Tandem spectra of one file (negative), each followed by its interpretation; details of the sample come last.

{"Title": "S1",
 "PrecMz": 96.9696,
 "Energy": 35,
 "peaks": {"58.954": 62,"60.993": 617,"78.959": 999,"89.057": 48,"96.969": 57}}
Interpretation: CH2ClO3-; most likely CH3ClO3 as [M-H]-. No structure assigned. A better scan would help confirm this. Estimated probability 0.81. Elutes at 10.5 min.
Peaks: m/z 60.993 CHO3- loss of HCl; m/z 78.959 CClO2- loss of H2O; m/z 96.969 precursor
Structure candidates, most likely first: chloromethanetriol, OC(O)(O)Cl as [M-H]- (25%); Carbonic acid, O=C(O)O as [M+Cl]- (4%); other (71%)

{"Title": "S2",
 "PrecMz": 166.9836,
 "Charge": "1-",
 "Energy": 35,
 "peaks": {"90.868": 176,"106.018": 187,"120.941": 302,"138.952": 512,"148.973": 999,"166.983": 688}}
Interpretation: Reads as inorganic or metal-containing ion. Estimated probability 0.65. Elutes at 10.5 min.

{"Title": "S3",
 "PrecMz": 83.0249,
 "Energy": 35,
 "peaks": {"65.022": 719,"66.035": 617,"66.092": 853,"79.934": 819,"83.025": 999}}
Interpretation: Best ion formula, uncertain: C3H3N2O-. A better scan would help confirm this. Some main peaks are unassigned, so the spectrum may be mixed. Elutes at 10.5 min.

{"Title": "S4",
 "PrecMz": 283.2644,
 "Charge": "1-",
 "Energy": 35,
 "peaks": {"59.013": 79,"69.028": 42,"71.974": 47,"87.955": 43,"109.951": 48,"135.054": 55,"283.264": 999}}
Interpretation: C18H35O2-; most likely C18H36O2 as [M-H]-. No structure assigned. Elutes at 10.4 min.

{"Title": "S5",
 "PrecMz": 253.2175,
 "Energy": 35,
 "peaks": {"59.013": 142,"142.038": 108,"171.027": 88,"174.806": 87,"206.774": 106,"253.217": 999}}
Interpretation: Best ion formula, uncertain: C16H29O2-. Elutes at 10.4 min.

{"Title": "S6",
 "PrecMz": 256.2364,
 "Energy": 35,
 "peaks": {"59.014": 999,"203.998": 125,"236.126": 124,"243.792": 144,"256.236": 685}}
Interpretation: C16H31O2-; most likely C16H32O2 as [M-H]-. No structure assigned. What was isolated is the M+1 isotope of that ion. Estimated probability 0.74. Elutes at 10.4 min.

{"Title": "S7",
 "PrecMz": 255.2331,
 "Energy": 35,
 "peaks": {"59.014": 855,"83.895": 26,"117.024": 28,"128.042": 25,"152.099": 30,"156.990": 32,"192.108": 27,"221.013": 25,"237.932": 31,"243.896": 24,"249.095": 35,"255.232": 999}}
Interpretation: C16H31O2-; most likely C16H32O2 as [M-H]-. No structure assigned. Estimated probability 0.71. Elutes at 10.4 min.
Peaks: m/z 59.014 C2H3O2-; m/z 255.232 precursor
Structure candidates for C16H32O2 [M-H]-, most likely first: Tetradecyl acetate, CCCCCCCCCCCCCCOC(C)=O (13%); other (87%)

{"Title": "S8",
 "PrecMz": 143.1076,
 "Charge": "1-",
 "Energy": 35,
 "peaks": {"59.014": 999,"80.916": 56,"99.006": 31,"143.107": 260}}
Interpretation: C8H15O2-; most likely C8H16O2 as [M-H]-. No structure assigned. Estimated probability 0.79. Elutes at 10.4 min.
Peaks: m/z 59.014 C2H3O2- loss of C6H12; m/z 143.107 precursor
Structure candidates for C8H16O2 [M-H]-, most likely first: octanoate, CCCCCCCC(=O)O (33%); Hexyl acetate, CCCCCCOC(C)=O (4%); other (63%)

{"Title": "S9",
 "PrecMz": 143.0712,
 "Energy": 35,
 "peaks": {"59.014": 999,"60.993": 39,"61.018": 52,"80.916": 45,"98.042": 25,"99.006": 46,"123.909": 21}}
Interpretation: C7H11O3-; most likely C7H12O3 as [M-H]-. No structure assigned. Estimated probability 0.77. The spectrum may be mixed. Elutes at 10.5 min.
Peaks: m/z 59.014 C2H3O2- loss of C5H8O

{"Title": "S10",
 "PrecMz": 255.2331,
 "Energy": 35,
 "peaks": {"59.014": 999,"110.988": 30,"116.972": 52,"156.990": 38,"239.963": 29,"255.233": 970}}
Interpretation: C16H31O2-; most likely C16H32O2 as [M-H]-. No structure assigned. Estimated probability 0.79. Elutes at 10.5 min.
Peaks: m/z 59.014 C2H3O2-; m/z 255.233 precursor
Structure candidates for C16H32O2 [M-H]-, most likely first: Palmitic acid, CCCCCCCCCCCCCCCC(=O)O (35%); Tetradecyl acetate, CCCCCCCCCCCCCCOC(C)=O (11%); other (54%)

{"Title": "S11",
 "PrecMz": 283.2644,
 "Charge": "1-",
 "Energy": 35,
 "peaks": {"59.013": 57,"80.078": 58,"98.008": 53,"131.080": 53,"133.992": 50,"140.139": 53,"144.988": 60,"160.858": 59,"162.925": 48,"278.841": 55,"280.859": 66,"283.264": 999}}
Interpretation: Best ion formula, uncertain: C18H35O2-. Elutes at 10.5 min.

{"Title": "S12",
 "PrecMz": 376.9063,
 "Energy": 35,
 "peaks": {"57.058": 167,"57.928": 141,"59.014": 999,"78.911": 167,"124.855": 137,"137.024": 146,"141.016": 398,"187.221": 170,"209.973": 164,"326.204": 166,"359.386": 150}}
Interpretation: No formula scored well. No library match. Elutes at 10.5 min.

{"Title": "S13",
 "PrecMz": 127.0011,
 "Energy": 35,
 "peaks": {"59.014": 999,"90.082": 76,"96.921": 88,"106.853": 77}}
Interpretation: C3H4NaO4-; most likely C3H6O4 as [M+Na-2H]-. No structure assigned. Another ion of the same compound would help confirm this. Estimated probability 0.70. Elutes at 10.5 min.
Peaks: m/z 59.014 C2H3O2- loss of CHNaO2

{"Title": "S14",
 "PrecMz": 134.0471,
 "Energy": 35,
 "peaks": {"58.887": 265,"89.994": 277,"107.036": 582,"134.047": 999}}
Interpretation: Best ion formula, uncertain: C5H4N5-. Estimated probability 0.89. Elutes at 10.4 min.
Peaks: m/z 107.036 C4H3N4- loss of HCN; m/z 134.047 precursor

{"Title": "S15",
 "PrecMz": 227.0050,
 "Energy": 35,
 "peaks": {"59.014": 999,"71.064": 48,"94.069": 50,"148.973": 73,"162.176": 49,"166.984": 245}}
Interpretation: Candidate ion formulas, none certain: C6H11O5S2-, score 0.52; C8H8N2O2PS-, score 0.10. Top candidate: [M-H]- of C6H12O5S2. If C6H11O5S2-: assigned ions: 166.984 C4H7O3S2-, 148.973 C4H5O2S2-, 59.014 C2H3O2-. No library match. The spectrum may be mixed. Elutes at 10.5 min.

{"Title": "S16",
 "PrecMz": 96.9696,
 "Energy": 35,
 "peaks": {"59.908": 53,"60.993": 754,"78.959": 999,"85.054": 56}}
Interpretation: CH2ClO3-; most likely CH3ClO3 as [M-H]-. No structure assigned. A better scan would help confirm this. Estimated probability 0.81. Elutes at 10.4 min.
Peaks: m/z 60.993 CHO3- loss of HCl; m/z 78.959 CClO2- loss of H2O
Structure candidates, most likely first: chloromethanetriol, OC(O)(O)Cl as [M-H]- (25%); Carbonic acid, O=C(O)O as [M+Cl]- (4%); other (71%)

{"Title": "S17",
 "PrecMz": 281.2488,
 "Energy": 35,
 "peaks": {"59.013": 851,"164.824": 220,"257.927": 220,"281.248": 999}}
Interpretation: C18H33O2-; most likely C18H34O2 as [M-H]-. No structure assigned. Estimated probability 0.71. Elutes at 10.4 min.
Peaks: m/z 59.013 C2H3O2-; m/z 281.248 precursor
Structure candidates for C18H34O2 [M-H]-, most likely first: 11E-Hexadecenyl acetate, CCCCC=CCCCCCCCCCCOC(C)=O (8%); 7-Hexadecenyl acetate, CCCCCCCCC=CCCCCCCOC(C)=O (4%); other (88%)

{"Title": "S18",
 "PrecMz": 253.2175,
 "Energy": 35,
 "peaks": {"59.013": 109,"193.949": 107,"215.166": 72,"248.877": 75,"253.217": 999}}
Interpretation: Best ion formula, uncertain: C16H29O2-. Elutes at 10.5 min.

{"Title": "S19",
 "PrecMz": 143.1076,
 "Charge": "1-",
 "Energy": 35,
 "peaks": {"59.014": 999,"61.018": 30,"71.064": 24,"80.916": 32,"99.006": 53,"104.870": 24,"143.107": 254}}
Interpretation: C8H15O2-; most likely C8H16O2 as [M-H]-. No structure assigned. Estimated probability 0.79. Elutes at 10.5 min.
Peaks: m/z 59.014 C2H3O2- loss of C6H12; m/z 143.107 precursor
Structure candidates for C8H16O2 [M-H]-, most likely first: octanoate, CCCCCCCC(=O)O (33%); Hexyl acetate, CCCCCCOC(C)=O (4%); other (63%)

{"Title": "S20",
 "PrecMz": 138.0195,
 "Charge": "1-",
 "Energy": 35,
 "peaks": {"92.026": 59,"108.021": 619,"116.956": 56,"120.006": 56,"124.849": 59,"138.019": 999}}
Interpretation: C6H4NO3-; most likely C6H5NO3 as [M-H]-. No structure assigned. Elutes at 10.4 min.

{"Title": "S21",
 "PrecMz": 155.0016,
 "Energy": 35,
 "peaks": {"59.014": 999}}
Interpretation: Best ion formula, uncertain: C3H7O5S-. This spectrum alone may not be enough to confirm it. Estimated probability 0.78. Elutes at 10.5 min.
Peaks: m/z 59.014 C2H3O2- loss of CH4O3S
Structure candidates for C3H8O5S [M-H]-, most likely first: LLQ, O=S(=O)(O)CC(O)CO (45%); 2,2-dihydroxypropane-1-sulfonic acid, CC(O)(O)CS(=O)(=O)O (3%); other (52%)

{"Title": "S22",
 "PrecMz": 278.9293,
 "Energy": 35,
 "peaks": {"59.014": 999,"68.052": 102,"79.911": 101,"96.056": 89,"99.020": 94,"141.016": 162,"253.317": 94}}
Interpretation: Reads as salt cluster ion (C4H6O8ClNaK-). Estimated probability 0.96. Elutes at 10.4 min.

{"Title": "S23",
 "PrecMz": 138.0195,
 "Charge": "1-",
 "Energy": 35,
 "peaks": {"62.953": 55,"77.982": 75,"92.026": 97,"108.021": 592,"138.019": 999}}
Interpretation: C6H4NO3-; most likely C6H5NO3 as [M-H]-. No structure assigned. Elutes at 10.5 min.

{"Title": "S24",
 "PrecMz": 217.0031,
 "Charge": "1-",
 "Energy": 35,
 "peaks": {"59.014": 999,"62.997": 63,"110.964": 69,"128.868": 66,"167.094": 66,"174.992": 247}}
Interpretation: Losses from the precursor: C2H2O to 174.992. Candidate ion formulas, none certain: C4H11O6P2-, score 0.27. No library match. Elutes at 10.4 min.

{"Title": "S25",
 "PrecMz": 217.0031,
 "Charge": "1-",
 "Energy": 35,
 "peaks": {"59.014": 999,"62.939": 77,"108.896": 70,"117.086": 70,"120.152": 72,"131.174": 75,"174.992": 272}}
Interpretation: Losses from the precursor: C2H2O to 174.992. Candidate ion formulas, none certain: C4H11O6P2-, score 0.19. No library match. Elutes at 10.5 min.

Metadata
Organism or sample type: Vibrio cholerae
Acquired on: Thermo Fusion Orbitrap
Sample metadata: method: hilic neg; strain: N16961 background; material: bacterial cells; sample source: Bacterial origin; factor: mutanat
Title: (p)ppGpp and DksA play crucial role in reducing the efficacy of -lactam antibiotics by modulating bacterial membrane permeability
